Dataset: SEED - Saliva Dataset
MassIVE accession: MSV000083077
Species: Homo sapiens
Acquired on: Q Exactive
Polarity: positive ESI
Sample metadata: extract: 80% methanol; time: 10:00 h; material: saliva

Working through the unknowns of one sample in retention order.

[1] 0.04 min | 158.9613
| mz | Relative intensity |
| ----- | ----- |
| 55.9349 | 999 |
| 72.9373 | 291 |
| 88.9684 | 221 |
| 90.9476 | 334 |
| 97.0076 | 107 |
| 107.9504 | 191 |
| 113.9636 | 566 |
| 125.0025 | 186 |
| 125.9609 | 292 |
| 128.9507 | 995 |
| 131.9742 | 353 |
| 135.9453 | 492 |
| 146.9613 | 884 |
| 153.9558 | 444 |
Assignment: Likely inorganic or metal-containing ion. Confidence 0.80.

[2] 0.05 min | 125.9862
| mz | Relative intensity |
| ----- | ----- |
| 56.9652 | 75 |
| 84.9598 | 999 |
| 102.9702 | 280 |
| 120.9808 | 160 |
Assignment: Reads as calcium adduct ion (CaC3H4NO2+). Confidence 0.65.

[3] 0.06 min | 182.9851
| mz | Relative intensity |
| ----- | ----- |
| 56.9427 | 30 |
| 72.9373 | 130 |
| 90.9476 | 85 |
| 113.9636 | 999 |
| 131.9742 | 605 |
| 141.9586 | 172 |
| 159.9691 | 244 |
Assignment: Likely inorganic or metal-containing ion. Confidence 0.80.

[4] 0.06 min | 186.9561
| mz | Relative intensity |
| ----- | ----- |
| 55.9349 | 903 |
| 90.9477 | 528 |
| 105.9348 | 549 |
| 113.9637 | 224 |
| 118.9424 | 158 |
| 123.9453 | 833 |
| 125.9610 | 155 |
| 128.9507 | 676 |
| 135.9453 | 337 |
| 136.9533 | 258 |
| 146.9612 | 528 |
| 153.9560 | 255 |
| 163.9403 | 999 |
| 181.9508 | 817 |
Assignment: Likely inorganic or metal-containing ion. Confidence 0.80.

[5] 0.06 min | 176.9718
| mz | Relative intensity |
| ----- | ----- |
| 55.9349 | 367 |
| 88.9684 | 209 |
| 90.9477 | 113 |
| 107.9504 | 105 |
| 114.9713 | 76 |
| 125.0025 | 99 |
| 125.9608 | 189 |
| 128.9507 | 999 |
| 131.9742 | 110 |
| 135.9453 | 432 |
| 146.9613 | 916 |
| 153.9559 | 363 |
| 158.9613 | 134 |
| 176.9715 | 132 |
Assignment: Likely inorganic or metal-containing ion. Confidence 0.80.

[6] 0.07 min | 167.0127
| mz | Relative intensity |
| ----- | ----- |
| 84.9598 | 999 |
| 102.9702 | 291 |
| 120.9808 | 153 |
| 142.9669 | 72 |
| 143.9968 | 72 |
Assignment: Likely inorganic or metal-containing ion. Confidence 0.80.

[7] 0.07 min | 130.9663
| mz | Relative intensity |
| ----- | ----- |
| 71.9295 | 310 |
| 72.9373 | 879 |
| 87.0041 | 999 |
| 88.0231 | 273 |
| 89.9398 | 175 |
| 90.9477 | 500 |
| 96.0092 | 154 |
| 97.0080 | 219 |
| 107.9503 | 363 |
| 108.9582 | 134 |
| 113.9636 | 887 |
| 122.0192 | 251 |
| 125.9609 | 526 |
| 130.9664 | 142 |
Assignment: Reads as iron adduct ion (FeC2H5NO2+). Confidence 0.97.

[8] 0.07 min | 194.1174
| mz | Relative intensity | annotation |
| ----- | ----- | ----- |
| 58.0656 | 174 | C3H8N+ |
| 107.0491 | 28 | C7H7O+ (loss of C4H9NO) |
| 128.9505 | 34 |  |
| 135.0440 | 563 | C8H7O2+ (loss of C3H9N) |
| 136.0475 | 28 |  |
| 141.9697 | 24 |  |
| 146.9608 | 24 |  |
| 170.9730 | 30 |  |
| 176.9716 | 44 |  |
| 194.1175 | 999 | C11H16NO2+ precursor |
Assignment: [M]+ of C11H16NO2; best candidate, uncertain: (4-carboxyphenyl)methyl-trimethylazanium, C[N+](C)(C)Cc1ccc(C(=O)O)cc1. Confidence 0.56.
Possible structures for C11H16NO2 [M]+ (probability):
(4-carboxyphenyl)methyl-trimethylazanium, C[N+](C)(C)Cc1ccc(C(=O)O)cc1 56%
(3-carboxyphenyl)methyl-trimethylazanium, C[N+](C)(C)Cc1cccc(C(=O)O)c1 6%
something else 38%

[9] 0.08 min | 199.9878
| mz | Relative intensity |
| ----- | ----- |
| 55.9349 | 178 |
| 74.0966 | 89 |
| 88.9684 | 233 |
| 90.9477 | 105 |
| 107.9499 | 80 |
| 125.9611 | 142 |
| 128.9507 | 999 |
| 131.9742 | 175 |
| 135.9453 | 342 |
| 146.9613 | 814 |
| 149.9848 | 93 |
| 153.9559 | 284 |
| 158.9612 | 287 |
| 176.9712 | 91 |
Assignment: Likely inorganic or metal-containing ion. Confidence 0.80.

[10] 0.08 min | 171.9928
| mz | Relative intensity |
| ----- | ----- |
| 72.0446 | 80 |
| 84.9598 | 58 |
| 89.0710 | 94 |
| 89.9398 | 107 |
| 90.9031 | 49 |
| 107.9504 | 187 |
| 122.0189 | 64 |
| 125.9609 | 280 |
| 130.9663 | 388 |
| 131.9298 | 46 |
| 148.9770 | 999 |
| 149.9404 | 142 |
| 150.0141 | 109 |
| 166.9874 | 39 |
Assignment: Likely inorganic or metal-containing ion. Confidence 0.80.

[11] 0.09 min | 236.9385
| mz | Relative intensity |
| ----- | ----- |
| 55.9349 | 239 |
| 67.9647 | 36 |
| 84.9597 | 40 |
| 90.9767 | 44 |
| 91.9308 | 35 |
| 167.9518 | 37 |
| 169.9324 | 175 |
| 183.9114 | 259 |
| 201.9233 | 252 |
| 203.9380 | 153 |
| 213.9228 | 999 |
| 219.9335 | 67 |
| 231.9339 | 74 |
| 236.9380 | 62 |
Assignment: Likely inorganic or metal-containing ion. Confidence 0.80.

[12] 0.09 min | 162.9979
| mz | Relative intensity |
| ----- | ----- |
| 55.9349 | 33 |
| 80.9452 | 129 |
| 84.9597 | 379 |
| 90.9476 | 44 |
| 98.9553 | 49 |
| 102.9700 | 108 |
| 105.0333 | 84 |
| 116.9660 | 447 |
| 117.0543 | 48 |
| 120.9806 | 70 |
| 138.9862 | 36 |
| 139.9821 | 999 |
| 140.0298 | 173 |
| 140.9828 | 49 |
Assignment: Likely inorganic or metal-containing ion. This scan alone may not settle the call. Confidence 0.78.

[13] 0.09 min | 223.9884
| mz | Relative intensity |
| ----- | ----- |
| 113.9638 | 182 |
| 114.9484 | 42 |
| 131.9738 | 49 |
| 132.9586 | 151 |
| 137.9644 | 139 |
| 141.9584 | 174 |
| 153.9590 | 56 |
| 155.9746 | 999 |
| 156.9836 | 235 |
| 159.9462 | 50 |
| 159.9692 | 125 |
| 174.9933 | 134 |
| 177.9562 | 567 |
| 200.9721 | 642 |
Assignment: Likely inorganic or metal-containing ion. Confidence 0.80.

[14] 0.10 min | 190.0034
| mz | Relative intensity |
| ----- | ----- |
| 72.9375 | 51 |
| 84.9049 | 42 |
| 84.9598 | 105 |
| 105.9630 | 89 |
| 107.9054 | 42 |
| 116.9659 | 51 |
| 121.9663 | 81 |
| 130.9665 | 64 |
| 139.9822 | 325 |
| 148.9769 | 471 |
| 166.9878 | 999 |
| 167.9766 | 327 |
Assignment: Likely inorganic or metal-containing ion. Confidence 0.80.

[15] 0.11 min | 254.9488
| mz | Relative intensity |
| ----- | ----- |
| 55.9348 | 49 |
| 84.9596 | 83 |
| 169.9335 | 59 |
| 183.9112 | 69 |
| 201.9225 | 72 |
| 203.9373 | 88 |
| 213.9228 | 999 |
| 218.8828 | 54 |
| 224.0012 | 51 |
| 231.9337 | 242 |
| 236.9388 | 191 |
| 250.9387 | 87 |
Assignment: Likely inorganic or metal-containing ion. Confidence 0.80.

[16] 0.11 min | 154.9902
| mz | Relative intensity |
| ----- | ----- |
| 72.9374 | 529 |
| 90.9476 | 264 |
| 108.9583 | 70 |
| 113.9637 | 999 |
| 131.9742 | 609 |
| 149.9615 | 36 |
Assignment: Likely inorganic or metal-containing ion. Confidence 0.80.

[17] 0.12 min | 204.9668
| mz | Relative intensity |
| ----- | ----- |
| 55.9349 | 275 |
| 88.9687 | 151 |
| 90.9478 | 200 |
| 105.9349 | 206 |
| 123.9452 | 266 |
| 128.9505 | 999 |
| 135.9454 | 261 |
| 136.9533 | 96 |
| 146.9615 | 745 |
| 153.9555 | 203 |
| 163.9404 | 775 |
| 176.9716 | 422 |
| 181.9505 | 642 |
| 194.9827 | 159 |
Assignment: Likely inorganic or metal-containing ion. Confidence 0.80.

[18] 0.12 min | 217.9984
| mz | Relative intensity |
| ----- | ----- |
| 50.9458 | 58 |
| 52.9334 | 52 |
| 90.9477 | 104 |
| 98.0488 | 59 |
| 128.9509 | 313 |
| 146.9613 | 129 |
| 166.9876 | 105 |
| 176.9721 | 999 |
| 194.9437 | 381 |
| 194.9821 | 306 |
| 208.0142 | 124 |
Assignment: Likely inorganic or metal-containing ion. Confidence 0.80.

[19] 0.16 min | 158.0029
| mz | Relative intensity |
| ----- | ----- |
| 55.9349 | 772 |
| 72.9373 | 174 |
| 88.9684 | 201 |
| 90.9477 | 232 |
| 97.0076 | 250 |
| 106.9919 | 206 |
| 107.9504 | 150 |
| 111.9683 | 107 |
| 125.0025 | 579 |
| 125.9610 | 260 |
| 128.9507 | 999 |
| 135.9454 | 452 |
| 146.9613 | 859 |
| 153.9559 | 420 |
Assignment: Likely inorganic or metal-containing ion. Confidence 0.80.

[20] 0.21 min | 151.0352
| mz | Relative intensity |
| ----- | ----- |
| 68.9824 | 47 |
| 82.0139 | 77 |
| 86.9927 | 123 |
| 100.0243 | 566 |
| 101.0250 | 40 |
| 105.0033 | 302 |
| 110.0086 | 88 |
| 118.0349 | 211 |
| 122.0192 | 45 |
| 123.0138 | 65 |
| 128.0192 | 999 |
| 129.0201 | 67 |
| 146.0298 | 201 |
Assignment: Reads as magnesium adduct ion (MgC5H7N2O2+). Confidence 0.79.

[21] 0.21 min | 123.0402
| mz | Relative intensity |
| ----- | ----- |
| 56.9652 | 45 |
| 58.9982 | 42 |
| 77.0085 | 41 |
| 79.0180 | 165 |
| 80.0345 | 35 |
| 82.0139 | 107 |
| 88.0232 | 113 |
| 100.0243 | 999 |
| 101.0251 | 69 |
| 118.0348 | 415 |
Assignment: Reads as magnesium adduct ion (MgC4H7N2O+). Confidence 0.87.

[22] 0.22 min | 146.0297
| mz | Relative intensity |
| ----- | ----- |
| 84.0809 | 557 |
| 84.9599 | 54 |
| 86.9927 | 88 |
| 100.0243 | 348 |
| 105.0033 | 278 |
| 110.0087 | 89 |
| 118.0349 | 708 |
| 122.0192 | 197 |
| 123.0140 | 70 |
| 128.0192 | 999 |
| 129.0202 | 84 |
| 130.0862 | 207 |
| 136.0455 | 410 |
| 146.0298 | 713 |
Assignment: Reads as magnesium adduct ion (MgC3H8NO4+). Confidence 0.67.

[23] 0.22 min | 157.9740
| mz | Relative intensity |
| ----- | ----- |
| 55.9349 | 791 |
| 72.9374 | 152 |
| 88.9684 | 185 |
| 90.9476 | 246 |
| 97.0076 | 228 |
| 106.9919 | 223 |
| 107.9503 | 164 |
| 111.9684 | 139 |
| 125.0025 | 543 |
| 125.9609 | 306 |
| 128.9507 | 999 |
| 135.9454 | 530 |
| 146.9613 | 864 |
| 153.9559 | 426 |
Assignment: Likely inorganic or metal-containing ion. Confidence 0.80.

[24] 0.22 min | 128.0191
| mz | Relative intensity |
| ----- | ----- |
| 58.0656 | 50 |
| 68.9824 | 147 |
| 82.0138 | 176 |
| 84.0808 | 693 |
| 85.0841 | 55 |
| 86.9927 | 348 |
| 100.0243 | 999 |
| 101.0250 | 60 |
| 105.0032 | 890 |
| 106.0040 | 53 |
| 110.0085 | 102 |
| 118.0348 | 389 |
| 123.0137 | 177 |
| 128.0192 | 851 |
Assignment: Reads as magnesium adduct ion (MgC3H6NO3+). Confidence 0.73.

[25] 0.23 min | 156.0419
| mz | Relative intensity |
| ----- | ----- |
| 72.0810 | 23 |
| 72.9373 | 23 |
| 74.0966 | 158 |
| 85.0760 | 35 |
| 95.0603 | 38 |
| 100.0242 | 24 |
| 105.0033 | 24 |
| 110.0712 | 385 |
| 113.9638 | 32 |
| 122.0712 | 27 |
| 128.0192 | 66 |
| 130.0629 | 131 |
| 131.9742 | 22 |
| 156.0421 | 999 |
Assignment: Likely inorganic or metal-containing ion. This scan alone may not settle the call. Confidence 0.78.

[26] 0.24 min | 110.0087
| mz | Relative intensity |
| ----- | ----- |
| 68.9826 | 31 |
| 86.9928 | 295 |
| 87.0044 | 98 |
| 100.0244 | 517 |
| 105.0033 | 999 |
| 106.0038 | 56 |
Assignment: Reads as magnesium adduct ion (MgC3H4NO2+). Confidence 0.96.

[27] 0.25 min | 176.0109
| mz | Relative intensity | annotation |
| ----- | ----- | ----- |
| 60.0561 | 36 |  |
| 70.0654 | 106 |  |
| 116.0705 | 51 |  |
| 116.8906 | 32 |  |
| 132.0210 | 999 | C6H7KN+ (loss of CO2) |
| 158.0811 | 57 |  |
| 176.0109 | 286 | C7H7KNO2+ precursor |
Assignment: Best ion formula, uncertain: C7H7KNO2+. This ion alone may not settle the call. Confidence 0.78.

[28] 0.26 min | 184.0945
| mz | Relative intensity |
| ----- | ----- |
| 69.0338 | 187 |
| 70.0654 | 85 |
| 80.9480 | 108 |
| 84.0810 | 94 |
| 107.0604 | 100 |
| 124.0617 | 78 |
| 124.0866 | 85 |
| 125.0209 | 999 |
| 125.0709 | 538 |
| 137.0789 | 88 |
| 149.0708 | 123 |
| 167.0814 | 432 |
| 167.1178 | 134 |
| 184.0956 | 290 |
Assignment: [M+Na]+ of C7H15NO3; best candidate, uncertain: Carnitine, C[N+](C)(C)CC(O)CC(=O)O.

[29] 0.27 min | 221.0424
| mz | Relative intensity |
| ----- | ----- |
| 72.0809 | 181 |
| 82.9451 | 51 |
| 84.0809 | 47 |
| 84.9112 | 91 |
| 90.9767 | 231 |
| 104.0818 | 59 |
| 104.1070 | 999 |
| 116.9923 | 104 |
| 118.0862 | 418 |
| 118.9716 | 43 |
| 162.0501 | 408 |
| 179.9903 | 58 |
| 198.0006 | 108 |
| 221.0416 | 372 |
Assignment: Best ion formula, uncertain: C6H14KO6+. This ion alone may not settle the call. Some main peaks are unassigned, so the spectrum may be mixed.
